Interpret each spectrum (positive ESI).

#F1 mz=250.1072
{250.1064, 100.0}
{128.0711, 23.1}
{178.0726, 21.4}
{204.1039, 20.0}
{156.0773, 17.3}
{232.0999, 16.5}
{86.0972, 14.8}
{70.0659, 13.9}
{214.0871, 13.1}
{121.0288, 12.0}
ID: C13H16NO4+; most likely C13H15NO4 as [M+H]+. No structure assigned. RT = 368 s

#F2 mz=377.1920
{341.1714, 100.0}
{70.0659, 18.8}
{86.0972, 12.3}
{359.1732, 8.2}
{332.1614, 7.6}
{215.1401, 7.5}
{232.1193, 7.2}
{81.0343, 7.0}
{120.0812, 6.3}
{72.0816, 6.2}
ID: Best ion formula, uncertain: C16H29N2O8+. Another ion of the same compound would help confirm this. (p = 0.52). RT = 369 s.
Annotated peaks: 70.0659 = C4H8N+; 72.0816 = C4H10N+; 81.0343 = C5H5O+; 86.0972 = C5H12N+; 120.0812 = C8H10N+; 215.1401 = C10H19N2O3+ (loss of C6H10O5); 232.1193 = C10H18NO5+ (loss of C6H11NO3); 341.1714 = C16H25N2O6+ (loss of 2 H2O)

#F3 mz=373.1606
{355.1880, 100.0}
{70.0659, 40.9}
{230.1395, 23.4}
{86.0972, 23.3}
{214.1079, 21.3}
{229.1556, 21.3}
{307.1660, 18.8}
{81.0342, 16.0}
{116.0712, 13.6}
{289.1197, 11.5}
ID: Best ion formula, uncertain: C16H25N2O8+. Another ion of the same compound would help confirm this. (p = 0.61). RT = 369 s.
Annotated peaks: 70.0659 = C4H8N+; 81.0342 = C5H5O+; 86.0972 = C5H12N+; 116.0712 = C5H10NO2+; 214.1079 = C10H16NO4+ (loss of C6H9NO4); 229.1556 = C11H21N2O3+ (loss of C5H4O5); 230.1395 = C11H20NO4+ (loss of C5H5NO4); 289.1197 = C15H17N2O4+ (loss of CH8O4)

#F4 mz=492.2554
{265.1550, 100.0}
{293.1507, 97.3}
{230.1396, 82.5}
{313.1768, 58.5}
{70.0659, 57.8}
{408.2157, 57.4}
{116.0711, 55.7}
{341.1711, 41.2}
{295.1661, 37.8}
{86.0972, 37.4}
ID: C21H38N3O10+; most likely C21H37N3O10 as [M+H]+. No structure assigned. This scan alone may not settle the call. (p = 0.75). RT = 369 s.
Ranked candidates for C21H37N3O10 [M+H]+: 7% CC(C)CC(NCC(=O)C(O)C(O)C(O)CO)C(=O)NC(C(=O)N1CCCC1C(=O)O)C(C)O (in silico); 3% CCC(C)C(NCC(=O)C(O)C(O)C(O)CO)C(=O)NC(C(=O)N1CCCC1C(=O)O)C(C)O (in silico); 90% not listed
Annotated peaks: 70.0659 = C4H8N+; 86.0972 = C5H12N+; 116.0711 = C5H10NO2+; 230.1396 = C11H20NO4+; 265.1550 = C14H21N2O3+; 295.1661 = C15H23N2O4+ (loss of C6H15NO6); 313.1768 = C15H25N2O5+ (loss of C6H13NO5); 408.2157 = C20H30N3O6+ (loss of CH8O4)

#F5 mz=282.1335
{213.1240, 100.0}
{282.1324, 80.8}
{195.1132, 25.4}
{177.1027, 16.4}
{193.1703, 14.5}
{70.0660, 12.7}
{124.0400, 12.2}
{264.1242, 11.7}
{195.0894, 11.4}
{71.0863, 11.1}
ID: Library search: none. No formula scored well. Neutral losses: H2O to 264.1242. Low-mass fragments fit 124.0400 C6H6NO2+, 71.0863 C5H11+, 70.0660 C4H8N+. RT = 369 s

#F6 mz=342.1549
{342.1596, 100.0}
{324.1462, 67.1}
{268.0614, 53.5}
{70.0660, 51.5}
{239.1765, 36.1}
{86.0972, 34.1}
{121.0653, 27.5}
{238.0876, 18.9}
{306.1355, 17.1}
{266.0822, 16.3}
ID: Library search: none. No formula scored well. Neutral losses: H2O to 324.1462, 2 H2O to 306.1355. Low-mass fragments fit 121.0653 C8H9O+, 86.0972 C5H12N+, 70.0660 C4H8N+. RT = 369 s

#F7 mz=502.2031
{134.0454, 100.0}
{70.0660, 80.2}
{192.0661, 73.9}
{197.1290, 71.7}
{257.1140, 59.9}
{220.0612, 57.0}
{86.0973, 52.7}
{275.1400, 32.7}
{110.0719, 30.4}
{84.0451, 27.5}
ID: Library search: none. Ranked ion formulas (unconfirmed): C21H32N3O11+ (90% of fragment height). Low-mass fragments fit 110.0719 C5H8N3+, 86.0973 C5H12N+, 84.0451 C4H6NO+, 70.0660 C4H8N+. RT = 369 s

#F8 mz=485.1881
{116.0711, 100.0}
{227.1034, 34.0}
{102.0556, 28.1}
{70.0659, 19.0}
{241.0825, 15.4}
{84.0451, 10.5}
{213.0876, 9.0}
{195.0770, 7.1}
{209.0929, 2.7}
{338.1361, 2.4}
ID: Best ion formula, uncertain: C20H29N4O10+. (p = 0.89). RT = 370 s.
Annotated peaks: 70.0659 = C4H8N+; 84.0451 = C4H6NO+; 102.0556 = C4H8NO2+; 116.0711 = C5H10NO2+; 195.0770 = C9H11N2O3+; 213.0876 = C9H13N2O4+; 227.1034 = C10H15N2O4+; 241.0825 = C10H13N2O5+

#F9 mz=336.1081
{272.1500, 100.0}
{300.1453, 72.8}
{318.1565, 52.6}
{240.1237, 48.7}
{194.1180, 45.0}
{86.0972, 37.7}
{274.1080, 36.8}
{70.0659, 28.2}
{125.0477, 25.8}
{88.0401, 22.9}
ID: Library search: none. No formula scored well. Low-mass fragments fit 88.0401 C3H6NO2+, 86.0972 C5H12N+, 70.0659 C4H8N+. RT = 370 s

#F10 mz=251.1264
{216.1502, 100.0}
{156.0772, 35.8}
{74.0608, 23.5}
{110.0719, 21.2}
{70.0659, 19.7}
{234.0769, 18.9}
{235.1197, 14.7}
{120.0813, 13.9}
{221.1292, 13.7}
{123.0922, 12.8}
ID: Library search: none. No formula scored well. Low-mass fragments fit 156.0772 C6H10N3O2+, 123.0922 C7H11N2+, 120.0813 C8H10N+, 110.0719 C5H8N3+, 74.0608 C3H8NO+, 70.0659 C4H8N+. RT = 370 s

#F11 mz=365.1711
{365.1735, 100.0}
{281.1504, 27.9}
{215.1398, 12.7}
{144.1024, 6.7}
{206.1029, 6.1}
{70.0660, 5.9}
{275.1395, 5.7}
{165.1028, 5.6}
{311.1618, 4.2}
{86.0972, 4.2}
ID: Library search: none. Ranked ion formulas (unconfirmed): C18H25N2O6+ (84% of fragment height). Low-mass fragments fit 165.1028 C9H13N2O+, 144.1024 C7H14NO2+, 86.0972 C5H12N+, 70.0660 C4H8N+. RT = 370 s

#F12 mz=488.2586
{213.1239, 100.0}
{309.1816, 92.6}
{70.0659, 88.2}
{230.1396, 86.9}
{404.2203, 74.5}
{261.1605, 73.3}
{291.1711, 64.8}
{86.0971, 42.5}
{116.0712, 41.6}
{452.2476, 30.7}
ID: C22H38N3O9+; most likely C22H37N3O9 as [M+H]+. No structure assigned. This scan alone may not settle the call. (p = 0.73). RT = 370 s.
Annotated peaks: 70.0659 = C4H8N+; 86.0971 = C5H12N+; 116.0712 = C5H10NO2+; 213.1239 = C10H17N2O3+; 230.1396 = C11H20NO4+; 261.1605 = C15H21N2O2+; 291.1711 = C16H23N2O3+ (loss of C6H15NO6); 309.1816 = C16H25N2O4+ (loss of C6H13NO5); 404.2203 = C21H30N3O5+ (loss of CH8O4)

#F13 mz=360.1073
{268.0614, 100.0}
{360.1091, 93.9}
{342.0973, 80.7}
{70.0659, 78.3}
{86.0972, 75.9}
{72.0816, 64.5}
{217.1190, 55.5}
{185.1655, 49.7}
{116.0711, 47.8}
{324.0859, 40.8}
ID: Best ion formula, uncertain: C18H18NO7+. Another ion of the same compound would help confirm this. RT = 370 s

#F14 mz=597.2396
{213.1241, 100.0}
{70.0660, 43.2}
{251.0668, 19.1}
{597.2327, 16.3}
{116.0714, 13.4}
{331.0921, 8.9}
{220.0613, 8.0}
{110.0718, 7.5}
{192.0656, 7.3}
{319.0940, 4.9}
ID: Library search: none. No formula scored well. Low-mass fragments fit 116.0714 C5H10NO2+, 110.0718 C5H8N3+, 70.0660 C4H8N+. RT = 370 s

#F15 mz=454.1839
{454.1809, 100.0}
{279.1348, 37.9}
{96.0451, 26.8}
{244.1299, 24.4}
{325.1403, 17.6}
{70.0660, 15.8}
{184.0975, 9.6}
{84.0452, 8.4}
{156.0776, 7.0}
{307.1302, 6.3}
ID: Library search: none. No formula scored well. Low-mass fragments fit 156.0776 C6H10N3O2+, 96.0451 C5H6NO+, 84.0452 C4H6NO+, 70.0660 C4H8N+. RT = 370 s

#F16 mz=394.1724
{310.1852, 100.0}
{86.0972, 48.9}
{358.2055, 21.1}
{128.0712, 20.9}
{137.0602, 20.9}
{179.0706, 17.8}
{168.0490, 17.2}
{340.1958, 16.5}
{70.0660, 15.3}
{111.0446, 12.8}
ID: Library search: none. No formula scored well. Low-mass fragments fit 128.0712 C6H10NO2+, 111.0446 C6H7O2+, 86.0972 C5H12N+, 70.0660 C4H8N+. RT = 370 s

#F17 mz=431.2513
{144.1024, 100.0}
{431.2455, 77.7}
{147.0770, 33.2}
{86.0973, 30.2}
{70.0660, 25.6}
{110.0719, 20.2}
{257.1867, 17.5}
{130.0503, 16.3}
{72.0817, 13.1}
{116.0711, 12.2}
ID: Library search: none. No formula scored well. Low-mass fragments fit 147.0770 C5H11N2O3+, 144.1024 C7H14NO2+, 130.0503 C5H8NO3+, 116.0711 C5H10NO2+, 110.0719 C5H8N3+, 86.0973 C5H12N+, 70.0660 C4H8N+. RT = 370 s

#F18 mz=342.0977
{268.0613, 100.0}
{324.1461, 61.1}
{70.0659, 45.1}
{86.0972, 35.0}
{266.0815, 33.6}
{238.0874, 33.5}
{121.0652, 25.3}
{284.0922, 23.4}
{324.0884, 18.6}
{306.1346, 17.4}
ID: C18H16NO6+; most likely C18H15NO6 as [M+H]+. No structure assigned. (p = 0.83). RT = 371 s.
Annotated peaks: 70.0659 = C4H8N+; 121.0652 = C8H9O+; 238.0874 = C15H12NO2+ (loss of C3H4O4); 266.0815 = C16H12NO3+ (loss of C2H4O3); 268.0613 = C15H10NO4+ (loss of C3H6O2); 284.0922 = C16H14NO4+ (loss of C2H2O2); 324.0884 = C18H14NO5+ (loss of H2O)

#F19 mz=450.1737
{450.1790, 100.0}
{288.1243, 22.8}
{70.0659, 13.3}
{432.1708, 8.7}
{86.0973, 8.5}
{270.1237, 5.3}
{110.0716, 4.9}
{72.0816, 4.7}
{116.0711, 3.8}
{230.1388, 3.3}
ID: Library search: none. No formula scored well. Low-mass fragments fit 116.0711 C5H10NO2+, 110.0716 C5H8N3+, 86.0973 C5H12N+, 72.0816 C4H10N+, 70.0659 C4H8N+. RT = 371 s

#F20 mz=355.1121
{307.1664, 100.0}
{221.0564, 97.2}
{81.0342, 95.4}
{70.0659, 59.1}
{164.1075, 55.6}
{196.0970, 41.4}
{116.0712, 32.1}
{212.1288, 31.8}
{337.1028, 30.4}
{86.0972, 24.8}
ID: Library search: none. No formula scored well. Neutral losses: H2O to 337.1028. Low-mass fragments fit 164.1075 C10H14NO+, 116.0712 C5H10NO2+, 86.0972 C5H12N+, 81.0342 C5H5O+, 70.0659 C4H8N+. RT = 371 s

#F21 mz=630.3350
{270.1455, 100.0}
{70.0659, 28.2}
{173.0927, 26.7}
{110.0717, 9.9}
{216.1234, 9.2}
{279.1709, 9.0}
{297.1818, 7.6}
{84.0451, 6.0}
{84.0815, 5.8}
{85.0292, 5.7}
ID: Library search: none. No formula scored well. Low-mass fragments fit 173.0927 C7H13N2O3+, 110.0717 C5H8N3+, 85.0292 C4H5O2+, 84.0815 C5H10N+, 84.0451 C4H6NO+, 70.0659 C4H8N+. RT = 371 s

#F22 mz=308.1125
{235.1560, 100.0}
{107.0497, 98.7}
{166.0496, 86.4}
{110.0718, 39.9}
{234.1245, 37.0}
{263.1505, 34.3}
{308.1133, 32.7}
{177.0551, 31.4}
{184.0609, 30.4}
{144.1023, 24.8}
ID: Best ion formula, uncertain: C15H18NO6+. RT = 371 s

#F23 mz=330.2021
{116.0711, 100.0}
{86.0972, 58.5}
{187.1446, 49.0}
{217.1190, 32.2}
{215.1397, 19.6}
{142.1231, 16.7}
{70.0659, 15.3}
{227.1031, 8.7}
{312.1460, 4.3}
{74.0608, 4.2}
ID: Tentatively Ile-Thr-Pro, CCC(C)C(N)C(=O)NC(C(=O)N1CCCC1C(=O)O)C(C)O or a related isomer (C15H27N3O5, [M+H]+). (p = 0.53). RT = 371 s.
Ranked candidates for C15H27N3O5 [M+H]+: 25% Ile-Thr-Pro, CCC(C)C(N)C(=O)NC(C(=O)N1CCCC1C(=O)O)C(C)O; 13% Leu-Thr-Pro, CC(C)CC(N)C(=O)NC(C(=O)N1CCCC1C(=O)O)C(C)O; 62% not listed
Annotated peaks: 70.0659 = C4H8N+; 74.0608 = C3H8NO+; 86.0972 = C5H12N+; 116.0711 = C5H10NO2+; 142.1231 = C8H16NO+ (loss of C7H12N2O4); 187.1446 = C9H19N2O2+ (loss of C6H9NO3); 215.1397 = C10H19N2O3+ (loss of C5H9NO2); 217.1190 = C9H17N2O4+ (loss of C6H11NO); 227.1031 = C10H15N2O4+ (loss of C5H13NO)

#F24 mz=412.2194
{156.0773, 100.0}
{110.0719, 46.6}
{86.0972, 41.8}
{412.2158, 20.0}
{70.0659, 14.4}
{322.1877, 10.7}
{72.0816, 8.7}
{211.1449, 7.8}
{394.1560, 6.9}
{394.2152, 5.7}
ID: C18H30N5O6+; most likely C18H29N5O6 as [M+H]+. No structure assigned. (p = 0.72). RT = 371 s.
Annotated peaks: 70.0659 = C4H8N+; 72.0816 = C4H10N+; 86.0972 = C5H12N+; 110.0719 = C5H8N3+; 156.0773 = C6H10N3O2+; 211.1449 = C11H19N2O2+

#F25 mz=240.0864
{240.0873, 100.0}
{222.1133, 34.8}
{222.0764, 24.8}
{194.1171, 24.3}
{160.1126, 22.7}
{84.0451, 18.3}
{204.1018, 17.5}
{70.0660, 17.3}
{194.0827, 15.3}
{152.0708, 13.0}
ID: Best ion formula, uncertain: C11H14NO5+. (p = 0.68). RT = 372 s.
Annotated peaks: 70.0660 = C4H8N+ (loss of C7H6O5); 84.0451 = C4H6NO+ (loss of C7H8O4); 152.0708 = C8H10NO2+ (loss of C3H4O3); 194.0827 = C10H12NO3+ (loss of CH2O2); 222.0764 = C11H12NO4+ (loss of H2O); 240.0873 = C11H14NO5+ (precursor)

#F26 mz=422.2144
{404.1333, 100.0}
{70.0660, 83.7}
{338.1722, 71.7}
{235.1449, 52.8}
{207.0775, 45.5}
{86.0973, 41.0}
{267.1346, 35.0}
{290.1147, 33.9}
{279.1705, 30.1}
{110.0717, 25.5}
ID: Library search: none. No formula scored well. Low-mass fragments fit 110.0717 C5H8N3+, 86.0973 C5H12N+, 70.0660 C4H8N+. RT = 372 s

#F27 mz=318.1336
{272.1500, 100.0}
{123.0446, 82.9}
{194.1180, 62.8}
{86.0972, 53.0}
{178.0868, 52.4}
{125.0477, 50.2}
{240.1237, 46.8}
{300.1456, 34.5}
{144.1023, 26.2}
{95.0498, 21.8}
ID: Best ion formula, uncertain: C17H20NO5+. This spectrum alone may not be enough to confirm it. (p = 0.64). RT = 372 s.
Ranked candidates for C17H19NO5 [M+H]+: 12% CC(C)C(NC(=O)C=CC=Cc1ccc2c(c1)OCO2)C(=O)O; 3% CC(CCNC(=O)C=CC=Cc1ccc2c(c1)OCO2)C(=O)O (in silico); 85% not listed
Annotated peaks: 86.0972 = C5H12N+; 95.0498 = C6H7O+; 123.0446 = C7H7O2+ (loss of C10H13NO3); 125.0477 = C6H7NO2+•; 144.1023 = C7H14NO2+ (loss of C10H6O3); 178.0868 = C10H12NO2+ (loss of C7H8O3); 194.1180 = C11H16NO2+ (loss of C6H4O3)

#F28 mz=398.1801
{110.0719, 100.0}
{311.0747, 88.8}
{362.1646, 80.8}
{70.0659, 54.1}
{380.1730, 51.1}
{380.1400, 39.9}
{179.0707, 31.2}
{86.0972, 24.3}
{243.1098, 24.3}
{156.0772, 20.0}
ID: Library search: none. No formula scored well. Low-mass fragments fit 156.0772 C6H10N3O2+, 110.0719 C5H8N3+, 86.0972 C5H12N+, 70.0659 C4H8N+. RT = 372 s

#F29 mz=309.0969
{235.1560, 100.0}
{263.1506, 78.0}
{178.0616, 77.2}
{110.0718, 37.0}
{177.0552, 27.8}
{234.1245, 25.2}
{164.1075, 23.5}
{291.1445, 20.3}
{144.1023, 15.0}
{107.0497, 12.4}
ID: Best ion formula, uncertain: C15H17O7+. This spectrum alone may not be enough to confirm it. RT = 372 s

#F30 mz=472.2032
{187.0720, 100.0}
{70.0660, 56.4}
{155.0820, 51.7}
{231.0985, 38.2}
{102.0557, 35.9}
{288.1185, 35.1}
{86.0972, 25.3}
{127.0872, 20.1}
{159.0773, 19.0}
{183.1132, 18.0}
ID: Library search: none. No formula scored well. Low-mass fragments fit 159.0773 C6H11N2O3+, 155.0820 C7H11N2O2+, 127.0872 C6H11N2O+, 102.0557 C4H8NO2+, 86.0972 C5H12N+, 70.0660 C4H8N+. RT = 372 s

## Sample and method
Source given for the study: cereal vinegar sediment (food)
MS platform: Q Exactive HF-X
Material: cereal vinegar sediment
Extract: 80% methanol
Method: positive mode, HSS T3, Q Exactive HF-X
Title: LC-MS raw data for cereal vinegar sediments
Keywords: cereal vinegar sediment, LC-MS
